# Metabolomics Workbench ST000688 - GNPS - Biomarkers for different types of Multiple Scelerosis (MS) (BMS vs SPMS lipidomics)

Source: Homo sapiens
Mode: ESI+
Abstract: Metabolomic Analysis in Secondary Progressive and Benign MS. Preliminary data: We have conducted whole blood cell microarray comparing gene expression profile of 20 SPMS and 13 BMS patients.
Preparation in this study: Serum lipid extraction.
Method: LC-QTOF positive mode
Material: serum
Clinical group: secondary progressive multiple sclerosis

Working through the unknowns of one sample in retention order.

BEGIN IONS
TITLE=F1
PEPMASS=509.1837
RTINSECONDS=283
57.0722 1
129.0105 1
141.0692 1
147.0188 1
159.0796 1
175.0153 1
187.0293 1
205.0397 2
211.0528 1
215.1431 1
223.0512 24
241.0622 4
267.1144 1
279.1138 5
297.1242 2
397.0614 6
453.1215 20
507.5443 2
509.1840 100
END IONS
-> Likely metal adduct ion. (p = 0.66)

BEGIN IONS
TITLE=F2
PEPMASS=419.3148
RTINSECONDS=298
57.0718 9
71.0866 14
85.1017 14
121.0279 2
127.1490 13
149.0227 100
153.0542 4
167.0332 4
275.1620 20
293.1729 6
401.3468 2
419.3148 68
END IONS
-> Likely Diisononyl phthalate, CC(C)CCCCCCOC(=O)c1ccccc1C(=O)OCCCCCCC(C)C or a close isomer (C26H42O4, [M+H]+). Likely class: Benzene and substituted derivatives. (p = 0.76).
Structure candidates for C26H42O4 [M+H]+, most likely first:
- Diisononyl phthalate, CC(C)CCCCCCOC(=O)c1ccccc1C(=O)OCCCCCCC(C)C (0.76)
- Bis(3,5,5-trimethylhexyl) phthalate, CC(CCOC(=O)c1ccccc1C(=O)OCCC(C)CC(C)(C)C)CC(C)(C)C (0.08)
- something else (0.16)
Peaks:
- 419.3148 = precursor
- 293.1729 = C17H25O4+
- 167.0332 = C8H7O4+
- 149.0227 = C8H5O3+
- 127.1490 = C9H19+
- 85.1017 = C6H13+
- 71.0866 = C5H11+

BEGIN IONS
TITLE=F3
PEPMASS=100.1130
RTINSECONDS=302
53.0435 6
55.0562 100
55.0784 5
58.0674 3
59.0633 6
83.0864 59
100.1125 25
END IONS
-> Neutral losses: NH3 to 83.0864, C2H7N to 55.0562. By mass alone: 83.0864 C6H11+.

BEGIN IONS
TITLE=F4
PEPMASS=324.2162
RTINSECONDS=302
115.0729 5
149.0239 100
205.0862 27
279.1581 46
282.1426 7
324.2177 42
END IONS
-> Tentatively 2-O-(3-methylbutyl) 1-O-pentyl benzene-1,2-dicarboxylate, CCCCCOC(=O)c1ccccc1C(=O)OCCC(C)C or a related isomer (C18H26O4, [M+NH4]+). Likely class: Benzene and substituted derivatives. (p = 0.50).
Peaks:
- 324.2177 = precursor
- 279.1581 = C16H23O4+
- 149.0239 = C8H5O3+

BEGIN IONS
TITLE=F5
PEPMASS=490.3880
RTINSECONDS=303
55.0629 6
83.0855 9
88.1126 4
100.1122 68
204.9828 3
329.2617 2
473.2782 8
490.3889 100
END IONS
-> Ion C30H52NO4+, likely [M+H]+ of C30H51NO4; structure open. (p = 0.85).
Peaks:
- 490.3889 = precursor
- 100.1122 = C6H14N+
- 88.1126 = C5H14N+
- 83.0855 = C6H11+

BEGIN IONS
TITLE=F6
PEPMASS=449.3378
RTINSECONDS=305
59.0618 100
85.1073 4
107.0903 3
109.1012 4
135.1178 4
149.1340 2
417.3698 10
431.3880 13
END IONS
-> Best ion formula, uncertain: C26H45N2O4+. This scan alone may not settle the call.

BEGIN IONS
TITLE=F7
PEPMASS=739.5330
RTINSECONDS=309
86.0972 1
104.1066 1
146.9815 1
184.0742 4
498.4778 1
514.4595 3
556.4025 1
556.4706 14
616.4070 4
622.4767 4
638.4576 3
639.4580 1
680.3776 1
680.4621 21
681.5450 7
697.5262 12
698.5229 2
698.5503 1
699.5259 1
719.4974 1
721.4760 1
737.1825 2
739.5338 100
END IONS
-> Likely the lipid SM 34:2;O3 (C39H77N2O7P, [M+Na]+). (p = 0.78).
Peaks:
- 739.5338 = precursor
- 697.5262 = C37H75N2NaO6P+
- 680.4621 = C36H68NNaO7P+
- 638.4576 = C36H65NO6P+

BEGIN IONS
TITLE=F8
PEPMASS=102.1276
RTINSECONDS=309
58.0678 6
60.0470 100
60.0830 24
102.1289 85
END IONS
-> Best ion formula, uncertain: C6H16N+. Much of the strong signal is not assigned to this ion.

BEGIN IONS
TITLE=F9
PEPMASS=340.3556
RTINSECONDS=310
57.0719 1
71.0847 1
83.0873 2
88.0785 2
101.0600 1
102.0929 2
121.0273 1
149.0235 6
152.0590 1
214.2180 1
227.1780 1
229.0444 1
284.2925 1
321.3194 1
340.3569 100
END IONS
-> Best ion formula, uncertain: C22H46NO+. The call may need more than this one scan.

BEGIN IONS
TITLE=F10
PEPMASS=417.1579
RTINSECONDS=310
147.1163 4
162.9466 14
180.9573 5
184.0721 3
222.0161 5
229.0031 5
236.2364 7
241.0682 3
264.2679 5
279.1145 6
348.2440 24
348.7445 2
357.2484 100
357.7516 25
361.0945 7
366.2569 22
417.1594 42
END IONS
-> Best ion formula, uncertain: C19H31O6P2+. Much of the strong signal is not assigned to this ion.

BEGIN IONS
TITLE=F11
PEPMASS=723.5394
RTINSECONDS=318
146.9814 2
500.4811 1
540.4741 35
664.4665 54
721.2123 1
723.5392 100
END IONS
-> Tentatively the lipid SM 34:2;O2 (C39H77N2O6P, [M+Na]+). (p = 0.55).
Peaks:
- 723.5392 = precursor
- 664.4665 = C36H68NNaO6P+

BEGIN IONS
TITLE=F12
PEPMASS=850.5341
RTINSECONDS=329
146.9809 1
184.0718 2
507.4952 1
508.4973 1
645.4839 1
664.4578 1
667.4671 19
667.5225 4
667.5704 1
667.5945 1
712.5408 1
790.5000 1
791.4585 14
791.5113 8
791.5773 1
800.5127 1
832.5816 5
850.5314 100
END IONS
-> Ion C48H78NNaO8P+, likely [M+Na]+ of C48H78NO8P; structure open. Likely class: Glycerophospholipids. This scan alone may not settle the call. (p = 0.81).
Peaks:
- 850.5314 = precursor
- 791.4585 = C45H69NaO8P+
- 507.4952 = C37H63+

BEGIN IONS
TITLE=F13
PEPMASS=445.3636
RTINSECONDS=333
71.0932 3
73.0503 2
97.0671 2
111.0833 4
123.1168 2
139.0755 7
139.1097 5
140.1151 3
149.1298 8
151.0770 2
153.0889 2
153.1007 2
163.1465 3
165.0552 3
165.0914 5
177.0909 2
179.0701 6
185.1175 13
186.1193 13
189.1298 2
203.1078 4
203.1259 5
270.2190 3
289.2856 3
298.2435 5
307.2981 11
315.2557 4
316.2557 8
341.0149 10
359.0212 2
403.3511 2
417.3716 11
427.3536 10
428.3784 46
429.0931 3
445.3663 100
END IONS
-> Best ion formula, uncertain: C29H49O3+. This scan alone may not settle the call.

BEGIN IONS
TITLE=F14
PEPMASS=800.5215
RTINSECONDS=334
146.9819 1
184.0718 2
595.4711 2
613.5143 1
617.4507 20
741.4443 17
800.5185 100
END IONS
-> Tentatively the lipid PC 36:6 (C44H76NO8P, [M+Na]+). (p = 0.60).
Peaks:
- 800.5185 = precursor
- 741.4443 = C41H67NaO8P+
- 146.9819 = C2H5NaO4P+

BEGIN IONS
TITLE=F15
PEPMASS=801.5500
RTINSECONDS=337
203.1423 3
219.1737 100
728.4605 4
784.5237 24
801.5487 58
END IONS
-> [M+NH4]+ of C48H69N3O6; best candidate, uncertain: Irganox 3114, CC(C)(C)c1cc(Cn2c(=O)n(Cc3cc(C(C)(C)C)c(O)c(C(C)(C)C)c3)c(=O)n(Cc3cc(C(C)(C)C)c(O)c(C(C)(C)C)c3)c2=O)cc(C(C)(C)C)c1O. Likely class: Benzene and substituted derivatives. (p = 0.66).
Structure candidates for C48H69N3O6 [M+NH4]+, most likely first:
- Irganox 3114, CC(C)(C)c1cc(Cn2c(=O)n(Cc3cc(C(C)(C)C)c(O)c(C(C)(C)C)c3)c(=O)n(Cc3cc(C(C)(C)C)c(O)c(C(C)(C)C)c3)c2=O)cc(C(C)(C)C)c1O (0.66)
- something else (0.34)
Peaks:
- 801.5487 = precursor
- 784.5237 = C48H70N3O6+
- 219.1737 = C15H23O+

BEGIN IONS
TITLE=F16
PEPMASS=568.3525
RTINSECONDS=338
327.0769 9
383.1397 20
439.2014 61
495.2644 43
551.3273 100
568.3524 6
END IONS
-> Ion C34H51NO4P+, likely [M+NH4]+ of C34H47O4P; structure open. (p = 0.90).
Structure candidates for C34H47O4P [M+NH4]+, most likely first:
- bis(2,4-ditert-butylphenyl) phenyl phosphate, CC(C)(C)c1ccc(OP(=O)(Oc2ccccc2)Oc2ccc(C(C)(C)C)cc2C(C)(C)C)c(C(C)(C)C)c1 (0.22)
- CC(C)(C)c1ccc(OP(=O)(Oc2ccc(C(C)(C)C)cc2)Oc2ccc(C(C)(C)C)cc2C(C)(C)C)cc1 (in silico) (0.12)
- something else (0.66)
Peaks:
- 568.3524 = precursor
- 551.3273 = C34H48O4P+
- 495.2644 = C30H40O4P+
- 439.2014 = C26H32O4P+
- 383.1397 = C22H24O4P+
- 327.0769 = C18H16O4P+
